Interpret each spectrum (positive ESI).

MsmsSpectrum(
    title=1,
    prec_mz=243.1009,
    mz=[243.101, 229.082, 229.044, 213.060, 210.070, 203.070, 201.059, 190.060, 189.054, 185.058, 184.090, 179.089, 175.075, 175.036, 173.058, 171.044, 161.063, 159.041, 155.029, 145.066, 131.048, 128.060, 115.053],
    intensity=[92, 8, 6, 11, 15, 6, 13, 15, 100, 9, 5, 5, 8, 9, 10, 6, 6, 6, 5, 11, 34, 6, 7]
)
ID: Ion formula C15H15O3+; adduct and structure open. A better scan would help confirm this. tR 4.1 min.
Peaks:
  m/z 243.101 C15H15O3+ precursor
  m/z 203.070 C12H11O3+
  m/z 189.054 C11H9O3+
  m/z 175.075 C11H11O2+
  m/z 173.058 C11H9O2+
  m/z 171.044 C11H7O2+
Chance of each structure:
  Auraptenol, C=C(C)C(O)Cc1c(OC)ccc2ccc(=O)oc12 as [M+H-H2O]+: 11%
  Meranzin, COc1ccc2ccc(=O)oc2c1CC(O)C(C)(C)O as [M+H-2H2O]+: 6%
  8-(2,3-dihydroxypentyl)-7-methoxychromen-2-one, CCC(O)C(O)Cc1c(OC)ccc2ccc(=O)oc12 as [M+H-2H2O]+: 3%
  Micromarin F, COc1ccc2ccc(=O)oc2c1CC=C(C)CO as [M+H-H2O]+: 3%
  something else: 77%

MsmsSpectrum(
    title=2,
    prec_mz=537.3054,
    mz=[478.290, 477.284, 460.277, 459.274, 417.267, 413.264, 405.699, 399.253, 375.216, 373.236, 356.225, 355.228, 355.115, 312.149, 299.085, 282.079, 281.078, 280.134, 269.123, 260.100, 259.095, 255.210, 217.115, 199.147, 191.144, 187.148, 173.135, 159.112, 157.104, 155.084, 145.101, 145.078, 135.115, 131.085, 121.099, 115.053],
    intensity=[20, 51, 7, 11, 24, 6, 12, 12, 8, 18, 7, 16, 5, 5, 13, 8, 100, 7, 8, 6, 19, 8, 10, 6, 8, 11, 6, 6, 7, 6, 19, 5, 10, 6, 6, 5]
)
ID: Best ion formula, uncertain: C29H45O9+. tR 4.3 min.
Peaks:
  m/z 477.284 C27H41O7+
  m/z 459.274 C27H39O6+
  m/z 399.253 C25H35O4+
  m/z 375.216 C22H31O5+
  m/z 373.236 C23H33O4+
  m/z 281.078 C17H13O4+
  m/z 269.123 C10H21O8+
  m/z 259.095 C15H15O4+
  m/z 255.210 C19H27+
  m/z 199.147 C15H19+
  m/z 187.148 C14H19+
  m/z 155.084 C12H11+
  m/z 145.101 C11H13+
  m/z 131.085 C10H11+
Chance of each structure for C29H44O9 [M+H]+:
  Frugoside, CC1OC(OC2CCC3(CO)C(CCC4C3CCC3(C)C(C5=CC(=O)OC5)CCC43O)C2)C(O)C(O)C1O: 20%
  Antiaroside a, CC1OC(OC2CCC3(C)C4CCC5(C)C(C6=CC(=O)OC6)CCC5(O)C4CCC3(O)C2)C(O)C(O)C1O: 6%
  something else: 74%

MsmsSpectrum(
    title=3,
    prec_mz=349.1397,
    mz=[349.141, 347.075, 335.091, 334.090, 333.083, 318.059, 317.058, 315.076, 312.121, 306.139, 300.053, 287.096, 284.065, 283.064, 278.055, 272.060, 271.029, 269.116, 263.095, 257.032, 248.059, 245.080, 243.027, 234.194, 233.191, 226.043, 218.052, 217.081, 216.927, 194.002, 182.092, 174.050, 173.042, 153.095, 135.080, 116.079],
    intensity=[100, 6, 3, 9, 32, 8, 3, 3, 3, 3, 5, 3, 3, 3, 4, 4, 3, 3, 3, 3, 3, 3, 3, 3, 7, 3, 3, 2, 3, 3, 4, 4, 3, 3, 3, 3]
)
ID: Ion formula C20H22NaO4+; adduct and structure open. Another ion of the same compound would help confirm this. tR 4.3 min.

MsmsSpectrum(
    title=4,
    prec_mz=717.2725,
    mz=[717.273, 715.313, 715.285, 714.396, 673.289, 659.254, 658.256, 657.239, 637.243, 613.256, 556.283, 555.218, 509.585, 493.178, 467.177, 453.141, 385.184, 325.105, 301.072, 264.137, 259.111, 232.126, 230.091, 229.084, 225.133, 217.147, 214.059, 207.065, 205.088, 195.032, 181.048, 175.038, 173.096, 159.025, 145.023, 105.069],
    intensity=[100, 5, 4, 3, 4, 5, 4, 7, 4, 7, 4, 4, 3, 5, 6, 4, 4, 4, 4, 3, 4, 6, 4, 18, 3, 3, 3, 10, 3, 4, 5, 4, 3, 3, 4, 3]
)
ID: Best ion formula, uncertain: C34H46NaO15+. A better scan would help confirm this. tR 4.3 min.

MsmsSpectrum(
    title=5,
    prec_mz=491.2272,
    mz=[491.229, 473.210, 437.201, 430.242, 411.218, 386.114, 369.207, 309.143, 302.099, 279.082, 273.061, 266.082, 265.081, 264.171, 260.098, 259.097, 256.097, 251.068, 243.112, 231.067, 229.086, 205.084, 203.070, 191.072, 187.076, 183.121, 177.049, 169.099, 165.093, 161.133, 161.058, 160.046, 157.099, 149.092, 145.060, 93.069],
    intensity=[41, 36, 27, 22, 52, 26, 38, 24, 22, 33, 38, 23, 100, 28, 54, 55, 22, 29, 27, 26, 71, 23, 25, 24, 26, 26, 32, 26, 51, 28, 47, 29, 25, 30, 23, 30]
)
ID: Best ion formula, uncertain: C26H35O9+. A better scan would help confirm this. Some main peaks are unassigned, so the spectrum may be mixed. tR 4.3 min.

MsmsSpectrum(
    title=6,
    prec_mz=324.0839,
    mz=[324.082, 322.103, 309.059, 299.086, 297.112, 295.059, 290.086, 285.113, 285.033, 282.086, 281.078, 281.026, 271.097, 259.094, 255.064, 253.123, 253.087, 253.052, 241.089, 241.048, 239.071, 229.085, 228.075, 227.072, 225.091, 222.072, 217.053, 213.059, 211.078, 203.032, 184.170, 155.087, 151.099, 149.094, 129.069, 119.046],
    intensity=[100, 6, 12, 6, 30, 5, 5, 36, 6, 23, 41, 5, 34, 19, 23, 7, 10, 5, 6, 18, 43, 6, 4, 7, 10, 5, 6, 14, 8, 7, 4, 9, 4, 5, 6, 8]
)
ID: Likely formula C16H15NO5 ([M+Na]+, ion C16H15NNaO5+). tR 4.4 min.
Peaks:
  m/z 324.082 C16H15NNaO5+ precursor
  m/z 309.059 C15H12NNaO5+•
  m/z 282.086 C15H15NaO4+•
  m/z 281.078 C15H14NaO4+
  m/z 271.097 C16H15O4+
  m/z 259.094 C15H15O4+
  m/z 255.064 C15H11O4+
  m/z 241.048 C14H9O4+
  m/z 239.071 C15H11O3+
  m/z 229.085 C14H13O3+
  m/z 228.075 C12H13NaO3+•
  m/z 225.091 C15H13O2+
  m/z 203.032 C9H8NaO4+
  m/z 129.069 C10H9+
  m/z 119.046 C6H8NaO+

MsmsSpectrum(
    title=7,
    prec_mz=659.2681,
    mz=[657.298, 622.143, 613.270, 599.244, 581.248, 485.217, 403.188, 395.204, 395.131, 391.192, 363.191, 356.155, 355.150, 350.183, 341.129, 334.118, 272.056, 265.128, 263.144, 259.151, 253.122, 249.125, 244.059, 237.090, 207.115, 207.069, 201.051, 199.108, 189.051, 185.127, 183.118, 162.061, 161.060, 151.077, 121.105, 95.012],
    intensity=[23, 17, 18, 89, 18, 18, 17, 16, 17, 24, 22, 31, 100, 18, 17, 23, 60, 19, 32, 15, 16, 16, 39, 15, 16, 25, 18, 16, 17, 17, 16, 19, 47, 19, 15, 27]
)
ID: Best ion formula, uncertain: C32H44NaO13+. A better scan would help confirm this. tR 4.4 min.
Peaks:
  m/z 599.244 C30H40NaO11+
  m/z 403.188 C24H28NaO4+
  m/z 391.192 C16H32NaO9+
  m/z 363.191 C22H28NaO3+
  m/z 355.150 C19H24NaO5+
  m/z 350.183 C21H27NaO3+•
  m/z 265.128 C11H21O7+
  m/z 263.144 C19H19O+
  m/z 259.151 C11H24NaO5+
  m/z 253.122 C17H17O2+
  m/z 237.090 C16H13O2+
  m/z 201.051 C10H10NaO3+
  m/z 199.108 C12H16NaO+
  m/z 189.051 C9H10NaO3+
  m/z 95.012 C5H3O2+

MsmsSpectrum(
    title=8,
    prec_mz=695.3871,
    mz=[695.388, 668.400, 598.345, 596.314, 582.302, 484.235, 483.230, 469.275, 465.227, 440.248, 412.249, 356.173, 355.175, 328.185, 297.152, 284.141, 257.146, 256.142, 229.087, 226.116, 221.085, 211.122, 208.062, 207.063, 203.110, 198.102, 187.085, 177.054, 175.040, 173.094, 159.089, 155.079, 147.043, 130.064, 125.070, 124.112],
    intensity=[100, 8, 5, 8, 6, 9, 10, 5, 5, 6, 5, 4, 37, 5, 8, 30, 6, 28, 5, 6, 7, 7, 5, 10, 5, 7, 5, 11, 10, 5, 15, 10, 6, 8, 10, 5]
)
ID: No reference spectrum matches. No formula scored well. Fragments with one fitting formula: 130.064 C9H8N+, 124.112 C8H14N+. Commonly read as 130.064 (indole methylene), though other structures fit. tR 4.4 min.

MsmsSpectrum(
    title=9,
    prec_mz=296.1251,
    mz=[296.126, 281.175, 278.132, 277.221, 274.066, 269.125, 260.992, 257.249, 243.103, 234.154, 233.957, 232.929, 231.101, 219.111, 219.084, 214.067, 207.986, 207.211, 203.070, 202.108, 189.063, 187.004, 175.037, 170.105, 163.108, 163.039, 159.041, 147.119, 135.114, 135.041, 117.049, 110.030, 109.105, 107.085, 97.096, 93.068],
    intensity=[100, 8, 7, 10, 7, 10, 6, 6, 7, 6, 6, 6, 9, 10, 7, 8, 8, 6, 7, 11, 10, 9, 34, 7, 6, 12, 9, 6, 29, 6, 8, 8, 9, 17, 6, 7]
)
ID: Ion formula C16H19NNaO3+; adduct and structure open. Another ion of the same compound would help confirm this. tR 4.4 min.

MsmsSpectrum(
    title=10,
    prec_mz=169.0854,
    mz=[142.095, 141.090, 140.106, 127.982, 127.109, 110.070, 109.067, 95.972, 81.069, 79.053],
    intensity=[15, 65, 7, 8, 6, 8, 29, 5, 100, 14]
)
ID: Ion formula C9H13O3+; adduct and structure open. A better scan would help confirm this. tR 4.4 min.
Peaks:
  m/z 141.090 C8H13O2+
  m/z 81.069 C6H9+
  m/z 79.053 C6H7+

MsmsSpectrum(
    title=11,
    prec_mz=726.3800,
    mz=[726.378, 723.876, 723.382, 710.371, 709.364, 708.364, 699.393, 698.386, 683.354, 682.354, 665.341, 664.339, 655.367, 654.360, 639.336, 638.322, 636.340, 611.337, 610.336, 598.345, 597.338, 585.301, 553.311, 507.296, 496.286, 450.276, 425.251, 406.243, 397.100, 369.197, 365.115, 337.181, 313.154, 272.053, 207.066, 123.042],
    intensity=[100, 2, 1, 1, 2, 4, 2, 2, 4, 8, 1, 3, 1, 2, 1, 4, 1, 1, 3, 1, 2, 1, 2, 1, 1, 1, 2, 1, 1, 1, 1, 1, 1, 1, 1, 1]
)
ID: Best ion formula, uncertain: C34H53N7NaO9+. tR 4.4 min.
Peaks:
  m/z 726.378 C34H53N7NaO9+ precursor
  m/z 708.364 C34H51N7NaO8+
  m/z 698.386 C33H53N7NaO8+
  m/z 664.339 C32H47N7NaO7+
  m/z 654.360 C33H48N7O7+
  m/z 638.322 C30H45N7NaO7+
  m/z 636.340 C34H46N5O7+

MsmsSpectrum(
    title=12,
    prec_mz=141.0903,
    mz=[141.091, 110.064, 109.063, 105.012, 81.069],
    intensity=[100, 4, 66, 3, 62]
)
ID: Ion formula C8H13O2+; adduct and structure open. A better scan would help confirm this. tR 4.4 min.

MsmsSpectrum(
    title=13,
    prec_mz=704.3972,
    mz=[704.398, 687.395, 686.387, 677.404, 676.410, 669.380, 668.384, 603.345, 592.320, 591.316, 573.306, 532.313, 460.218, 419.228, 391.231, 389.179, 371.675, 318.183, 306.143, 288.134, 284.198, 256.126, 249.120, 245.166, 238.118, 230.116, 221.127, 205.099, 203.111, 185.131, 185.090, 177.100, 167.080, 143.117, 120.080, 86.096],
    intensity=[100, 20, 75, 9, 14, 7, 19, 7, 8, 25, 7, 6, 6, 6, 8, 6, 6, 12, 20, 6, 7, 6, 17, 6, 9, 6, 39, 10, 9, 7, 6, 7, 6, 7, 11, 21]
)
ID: Likely formula C34H53N7O9 ([M+H]+, ion C34H54N7O9+). Class: Carboxylic acids and derivatives. tR 4.4 min.
Peaks:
  m/z 704.398 C34H54N7O9+ precursor
  m/z 687.395 C34H53N7O8+•
  m/z 686.387 C34H52N7O8+
  m/z 603.345 C30H47N6O7+
  m/z 591.316 C33H43N4O6+
  m/z 460.218 C22H30N5O6+
  m/z 318.183 C22H24NO+
  m/z 288.134 C15H18N3O3+
  m/z 238.118 C11H16N3O3+
  m/z 230.116 C14H16NO2+
  m/z 221.127 C12H17N2O2+
  m/z 143.117 C7H15N2O+
  m/z 120.080 C8H10N+
  m/z 86.096 C5H12N+

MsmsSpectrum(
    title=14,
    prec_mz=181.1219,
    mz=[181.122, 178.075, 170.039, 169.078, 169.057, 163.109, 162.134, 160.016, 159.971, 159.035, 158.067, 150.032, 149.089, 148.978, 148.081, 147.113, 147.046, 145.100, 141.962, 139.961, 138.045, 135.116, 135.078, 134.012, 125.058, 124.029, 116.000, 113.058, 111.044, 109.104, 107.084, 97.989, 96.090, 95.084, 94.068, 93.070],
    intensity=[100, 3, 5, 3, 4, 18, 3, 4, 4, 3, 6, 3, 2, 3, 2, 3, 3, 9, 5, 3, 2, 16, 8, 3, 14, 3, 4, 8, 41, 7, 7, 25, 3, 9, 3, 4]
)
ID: Likely formula C11H16O2 ([M+H]+, ion C11H17O2+). tR 4.5 min.

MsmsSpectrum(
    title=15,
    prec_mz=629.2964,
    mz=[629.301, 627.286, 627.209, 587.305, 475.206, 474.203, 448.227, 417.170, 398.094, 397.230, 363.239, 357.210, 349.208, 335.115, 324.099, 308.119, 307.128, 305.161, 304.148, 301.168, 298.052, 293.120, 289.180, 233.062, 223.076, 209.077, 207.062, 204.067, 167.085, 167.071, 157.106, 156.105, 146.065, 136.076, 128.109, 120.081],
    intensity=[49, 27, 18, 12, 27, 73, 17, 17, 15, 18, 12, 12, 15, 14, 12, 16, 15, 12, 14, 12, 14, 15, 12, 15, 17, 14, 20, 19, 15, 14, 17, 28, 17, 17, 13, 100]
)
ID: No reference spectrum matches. No formula scored well. Fragments with one fitting formula: 167.071 C9H11O3+, 136.076 C8H10NO+, 120.081 C8H10N+. Commonly read as 136.076 (tyrosine immonium), 120.081 (phenylalanine immonium), though other structures fit. tR 4.5 min.

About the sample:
Organism: Citrus sinensis
Acquired on: maXis 4G
Preparation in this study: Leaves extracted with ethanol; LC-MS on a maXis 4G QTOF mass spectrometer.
Extract: ethanol
Method: maXis 4G LC-MS
Material: leaf
Data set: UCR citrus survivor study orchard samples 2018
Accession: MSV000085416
